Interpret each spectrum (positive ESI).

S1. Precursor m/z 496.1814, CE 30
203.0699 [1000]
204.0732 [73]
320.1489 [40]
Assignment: Ion formula probably C23H30NO11+. This scan alone may not settle the call. Estimated probability 0.74.

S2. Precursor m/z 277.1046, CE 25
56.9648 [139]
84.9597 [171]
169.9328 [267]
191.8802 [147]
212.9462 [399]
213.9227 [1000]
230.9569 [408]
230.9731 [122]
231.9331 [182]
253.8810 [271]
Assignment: Ion formula probably C10H22KO6+. Another ion of the same compound would help confirm this. Some main peaks are unassigned, so the spectrum may be mixed.

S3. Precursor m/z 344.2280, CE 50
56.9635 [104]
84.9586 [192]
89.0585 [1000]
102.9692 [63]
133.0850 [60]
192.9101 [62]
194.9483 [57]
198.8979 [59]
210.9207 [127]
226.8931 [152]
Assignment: Ion formula probably C14H34NO8+.

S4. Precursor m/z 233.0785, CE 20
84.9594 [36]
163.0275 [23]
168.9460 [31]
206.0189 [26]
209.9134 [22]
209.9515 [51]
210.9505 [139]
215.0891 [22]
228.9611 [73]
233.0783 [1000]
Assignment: Likely calcium adduct ion: CaC5H18N2O4Na+. Estimated probability 0.54.

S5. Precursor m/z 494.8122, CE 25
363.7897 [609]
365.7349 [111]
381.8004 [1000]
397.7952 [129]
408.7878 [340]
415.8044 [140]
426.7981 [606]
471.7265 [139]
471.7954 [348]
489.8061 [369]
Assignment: Likely inorganic or metal-containing ion. Estimated probability 0.80.

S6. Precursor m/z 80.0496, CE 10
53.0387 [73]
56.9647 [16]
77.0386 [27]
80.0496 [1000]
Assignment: Losses from the precursor: HCN to 53.0387. Ion formula probably C5H6N+. Estimated probability 0.89.

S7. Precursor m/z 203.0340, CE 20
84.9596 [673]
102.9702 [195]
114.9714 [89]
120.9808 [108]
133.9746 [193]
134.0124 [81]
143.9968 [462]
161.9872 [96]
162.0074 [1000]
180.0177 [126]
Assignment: Likely calcium adduct ion: CaC5H11N2O4+. Estimated probability 0.66.

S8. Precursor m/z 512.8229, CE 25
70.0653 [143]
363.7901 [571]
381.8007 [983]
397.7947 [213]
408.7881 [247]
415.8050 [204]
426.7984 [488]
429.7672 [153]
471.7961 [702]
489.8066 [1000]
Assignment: Likely inorganic or metal-containing ion. Estimated probability 0.80.

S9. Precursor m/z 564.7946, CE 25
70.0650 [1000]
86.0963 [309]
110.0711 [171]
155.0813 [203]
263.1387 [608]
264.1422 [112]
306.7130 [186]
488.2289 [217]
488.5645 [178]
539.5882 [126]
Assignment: Likely inorganic or metal-containing ion. This scan alone may not settle the call. Estimated probability 0.78.

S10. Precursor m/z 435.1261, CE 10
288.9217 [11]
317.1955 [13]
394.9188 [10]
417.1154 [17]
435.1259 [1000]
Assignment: Losses from the precursor: H2O to 417.1154. Ion formula probably C19H24NaO10+.

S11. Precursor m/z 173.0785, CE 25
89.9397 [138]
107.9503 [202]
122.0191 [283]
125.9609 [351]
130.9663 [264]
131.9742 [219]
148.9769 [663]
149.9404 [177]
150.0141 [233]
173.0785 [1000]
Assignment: Ion formula probably C6H14NaO4+. This spectrum alone may not be enough to confirm it. Some main peaks are unassigned, so the spectrum may be mixed.

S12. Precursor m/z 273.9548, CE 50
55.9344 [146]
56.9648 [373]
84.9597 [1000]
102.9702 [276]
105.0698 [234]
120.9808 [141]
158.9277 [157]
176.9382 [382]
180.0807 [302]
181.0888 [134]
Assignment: Likely inorganic or metal-containing ion. Estimated probability 0.65.

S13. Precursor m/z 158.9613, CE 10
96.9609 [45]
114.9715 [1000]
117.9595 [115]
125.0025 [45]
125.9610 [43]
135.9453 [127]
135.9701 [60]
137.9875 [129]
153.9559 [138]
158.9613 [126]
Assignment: Likely inorganic or metal-containing ion. Estimated probability 0.80.

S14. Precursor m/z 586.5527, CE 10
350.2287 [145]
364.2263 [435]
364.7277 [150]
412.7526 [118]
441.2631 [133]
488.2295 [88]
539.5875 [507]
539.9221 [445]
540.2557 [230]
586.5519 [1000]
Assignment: Likely inorganic or metal-containing ion. Estimated probability 0.80.

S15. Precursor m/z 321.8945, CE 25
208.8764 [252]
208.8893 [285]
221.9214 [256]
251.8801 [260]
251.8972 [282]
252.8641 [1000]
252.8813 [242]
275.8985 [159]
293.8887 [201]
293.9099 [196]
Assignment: Likely inorganic or metal-containing ion. Estimated probability 0.80.

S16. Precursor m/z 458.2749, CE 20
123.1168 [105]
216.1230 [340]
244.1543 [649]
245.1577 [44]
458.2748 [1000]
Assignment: Peaks explained: 244.1543 C12H22NO4+, 216.1230 C10H18NO4+, 123.1168 C9H15+. Tentatively CCCOC(=O)CCC(=O)OC1CC(C)(C)N(CCOC(=O)CCC(=O)OC)C(C)(C)C1 (C23H39NO8, [M+H]+). Estimated probability 0.59.
Structure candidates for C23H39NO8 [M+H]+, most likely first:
  CCCOC(=O)CCC(=O)OC1CC(C)(C)N(CCOC(=O)CCC(=O)OC)C(C)(C)C1, p=0.59
  something else, p=0.41

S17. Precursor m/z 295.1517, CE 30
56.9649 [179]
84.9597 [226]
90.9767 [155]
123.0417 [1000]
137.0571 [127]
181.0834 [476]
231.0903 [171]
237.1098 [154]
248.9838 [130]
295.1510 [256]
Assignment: Ion formula probably C14H24NaO5+. Estimated probability 0.56.

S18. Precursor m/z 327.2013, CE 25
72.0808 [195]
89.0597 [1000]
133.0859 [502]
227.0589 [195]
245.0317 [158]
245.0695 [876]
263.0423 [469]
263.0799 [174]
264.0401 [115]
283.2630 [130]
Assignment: Ion formula C14H31O8+; adduct and structure open. Another ion of the same compound would help confirm this. Some main peaks are unassigned, so the spectrum may be mixed.

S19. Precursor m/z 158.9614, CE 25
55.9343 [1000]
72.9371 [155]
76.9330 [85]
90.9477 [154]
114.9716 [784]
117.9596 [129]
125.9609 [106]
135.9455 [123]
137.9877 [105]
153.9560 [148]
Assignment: Likely inorganic or metal-containing ion. Estimated probability 0.80.

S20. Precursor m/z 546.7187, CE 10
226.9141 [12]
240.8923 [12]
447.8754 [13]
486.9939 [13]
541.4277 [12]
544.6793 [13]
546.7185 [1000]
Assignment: Likely inorganic or metal-containing ion. Estimated probability 0.65.

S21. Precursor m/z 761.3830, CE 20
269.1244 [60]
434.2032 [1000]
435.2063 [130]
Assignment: Ion formula probably C35H53N8O11+. Estimated probability 0.77.
Structure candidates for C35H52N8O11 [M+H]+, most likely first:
  CCC(C)C(NC(=O)C(N)CC(=O)O)C(=O)NC(C(=O)N1CCCC1C(=O)NCC(=O)NC(CC(N)=O)C(=O)NC(Cc1ccccc1)C(=O)O)C(C)C (in silico), p=0.10
  something else, p=0.90

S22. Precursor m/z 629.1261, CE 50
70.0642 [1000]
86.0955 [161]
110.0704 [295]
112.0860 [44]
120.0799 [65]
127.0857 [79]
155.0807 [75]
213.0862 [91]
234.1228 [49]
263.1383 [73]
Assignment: Likely inorganic or metal-containing ion. This scan alone may not settle the call. Estimated probability 0.78.

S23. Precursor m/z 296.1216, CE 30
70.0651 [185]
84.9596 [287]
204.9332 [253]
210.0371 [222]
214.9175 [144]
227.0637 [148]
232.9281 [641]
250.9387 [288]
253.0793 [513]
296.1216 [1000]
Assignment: Ion formula C17H18N3S+; adduct and structure open.

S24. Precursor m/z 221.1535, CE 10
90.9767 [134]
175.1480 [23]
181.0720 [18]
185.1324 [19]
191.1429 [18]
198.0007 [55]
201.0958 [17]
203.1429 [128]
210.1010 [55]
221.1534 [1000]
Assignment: Losses from the precursor: H2O to 203.1429, CH2O to 191.1429, 2 H2O to 185.1324, CH2O2 to 175.1480. Fragments: 203.1429 C14H19O+, 191.1429 C13H19O+, 185.1324 C14H17+, 175.1480 C13H19+. Ion formula probably C14H21O2+.

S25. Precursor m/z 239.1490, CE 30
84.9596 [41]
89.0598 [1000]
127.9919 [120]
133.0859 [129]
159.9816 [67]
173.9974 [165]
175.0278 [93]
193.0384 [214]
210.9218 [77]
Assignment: Fragments: 133.0859 C6H13O3+, 89.0598 C4H9O2+. Likely formula C10H22O6 ([M+H]+, ion C10H23O6+). Estimated probability 0.82.
Structure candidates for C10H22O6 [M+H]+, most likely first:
  pentaethylene glycol, OCCOCCOCCOCCOCCO, p=0.43
  something else, p=0.57

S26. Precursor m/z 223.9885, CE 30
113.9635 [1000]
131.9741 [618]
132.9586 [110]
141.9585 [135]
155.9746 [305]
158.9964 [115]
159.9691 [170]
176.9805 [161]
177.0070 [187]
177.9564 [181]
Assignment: Likely inorganic or metal-containing ion. Estimated probability 0.80.

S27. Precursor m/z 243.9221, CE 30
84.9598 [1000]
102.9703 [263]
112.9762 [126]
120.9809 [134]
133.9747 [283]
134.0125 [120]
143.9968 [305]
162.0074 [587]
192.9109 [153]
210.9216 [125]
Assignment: Likely inorganic or metal-containing ion. Estimated probability 0.80.

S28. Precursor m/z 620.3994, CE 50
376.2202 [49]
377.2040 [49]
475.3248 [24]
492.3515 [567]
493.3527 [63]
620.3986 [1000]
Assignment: Likely formula C30H55N5O7 ([M+Na]+, ion C30H55N5NaO7+). Another ion of the same compound would help confirm this. Estimated probability 0.83.

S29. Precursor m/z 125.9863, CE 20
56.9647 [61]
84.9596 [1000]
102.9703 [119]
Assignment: Likely calcium adduct ion: CaC3H4NO2+. Estimated probability 0.89.

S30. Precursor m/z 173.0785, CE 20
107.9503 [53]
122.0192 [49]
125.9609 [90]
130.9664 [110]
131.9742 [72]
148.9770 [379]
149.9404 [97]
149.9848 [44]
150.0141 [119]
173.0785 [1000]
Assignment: Ion formula probably C6H14NaO4+. This spectrum alone may not be enough to confirm it.

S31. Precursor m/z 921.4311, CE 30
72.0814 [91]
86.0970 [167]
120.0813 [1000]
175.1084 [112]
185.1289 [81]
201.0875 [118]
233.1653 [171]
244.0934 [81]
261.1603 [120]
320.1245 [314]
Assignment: Ion formula probably C40H61N10O15+. Estimated probability 0.84.

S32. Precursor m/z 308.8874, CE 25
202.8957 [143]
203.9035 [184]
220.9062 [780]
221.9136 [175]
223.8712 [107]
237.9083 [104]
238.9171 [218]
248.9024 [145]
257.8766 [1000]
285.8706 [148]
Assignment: Likely inorganic or metal-containing ion. Estimated probability 0.80.

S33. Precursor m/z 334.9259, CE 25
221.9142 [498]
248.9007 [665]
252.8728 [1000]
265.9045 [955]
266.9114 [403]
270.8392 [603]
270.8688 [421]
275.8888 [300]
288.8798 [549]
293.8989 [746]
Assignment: Likely inorganic or metal-containing ion. Estimated probability 0.80.

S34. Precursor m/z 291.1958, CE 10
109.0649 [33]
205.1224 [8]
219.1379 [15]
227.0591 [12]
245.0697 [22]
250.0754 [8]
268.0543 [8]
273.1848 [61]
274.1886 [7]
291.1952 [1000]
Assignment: Losses from the precursor: H2O to 273.1848. Ion formula probably C18H27O3+. Estimated probability 0.70.
Structure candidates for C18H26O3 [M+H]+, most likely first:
  CC12CC(O)C3C4CCC(=O)C=C4CCC3C1CCC2O, p=0.11
  CC12CCC3C4CCC(=O)C=C4C(O)CC3C1CCC2O, p=0.05
  oxabolone, CC12CCC3C4CCC(=O)C(O)=C4CCC3C1CCC2O, p=0.04
  something else, p=0.80

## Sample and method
Study organism: Homo sapiens
Project: Recurrent unidentified spectra of human plasma (consensus spectra)
